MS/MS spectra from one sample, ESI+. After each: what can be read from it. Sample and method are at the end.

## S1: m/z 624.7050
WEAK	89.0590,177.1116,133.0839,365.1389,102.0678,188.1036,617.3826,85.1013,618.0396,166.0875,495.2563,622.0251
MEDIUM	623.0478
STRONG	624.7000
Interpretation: Fragments with one fitting formula: 89.0590 C4H9O2+, 85.1013 C6H13+. Formula: undetermined. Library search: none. RT 363 s.

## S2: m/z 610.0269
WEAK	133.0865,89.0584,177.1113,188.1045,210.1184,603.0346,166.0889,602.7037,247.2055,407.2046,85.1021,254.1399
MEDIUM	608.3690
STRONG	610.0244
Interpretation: Fragments with one fitting formula: 133.0865 C6H13O3+. Formula: undetermined. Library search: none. RT 364 s.

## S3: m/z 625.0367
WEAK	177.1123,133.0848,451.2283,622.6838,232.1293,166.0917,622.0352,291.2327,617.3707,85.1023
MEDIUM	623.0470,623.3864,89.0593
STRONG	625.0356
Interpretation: Fragments with one fitting formula: 89.0593 C4H9O2+. Formula: undetermined. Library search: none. RT 364 s.

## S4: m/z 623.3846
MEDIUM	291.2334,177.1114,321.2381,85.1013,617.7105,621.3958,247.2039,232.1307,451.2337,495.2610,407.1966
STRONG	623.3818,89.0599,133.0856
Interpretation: Fragments with one fitting formula: 89.0599 C4H9O2+, 85.1013 C6H13+. Formula: undetermined. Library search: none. RT 364 s.

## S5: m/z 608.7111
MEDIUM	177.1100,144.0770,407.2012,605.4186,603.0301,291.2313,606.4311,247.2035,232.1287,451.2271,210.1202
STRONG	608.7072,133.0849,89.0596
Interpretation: Fragments with one fitting formula: 89.0596 C4H9O2+. Formula: undetermined. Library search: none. RT 364 s.

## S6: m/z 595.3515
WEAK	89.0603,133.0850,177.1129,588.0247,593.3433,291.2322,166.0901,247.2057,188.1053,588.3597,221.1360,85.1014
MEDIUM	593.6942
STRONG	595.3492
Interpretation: Fragments with one fitting formula: 89.0603 C4H9O2+, 85.1014 C6H13+. Formula: undetermined. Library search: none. RT 365 s.

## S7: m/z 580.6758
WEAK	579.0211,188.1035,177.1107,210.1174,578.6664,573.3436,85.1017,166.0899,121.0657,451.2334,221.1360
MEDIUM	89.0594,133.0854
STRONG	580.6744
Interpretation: Fragments with one fitting formula: 89.0594 C4H9O2+, 85.1017 C6H13+. Formula: undetermined. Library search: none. RT 365 s.

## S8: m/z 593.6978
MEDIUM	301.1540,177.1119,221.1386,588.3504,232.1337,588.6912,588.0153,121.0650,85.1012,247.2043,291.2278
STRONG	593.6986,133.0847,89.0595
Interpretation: Fragments with one fitting formula: 121.0650 C8H9O+, 89.0595 C4H9O2+, 85.1012 C6H13+. Formula: undetermined. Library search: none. RT 365 s.

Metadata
Source: Homo sapiens
Instrument: maXis
Material: feces
Data set: Danone fermentation study
Keywords: fecal, fermentation, fermented foods
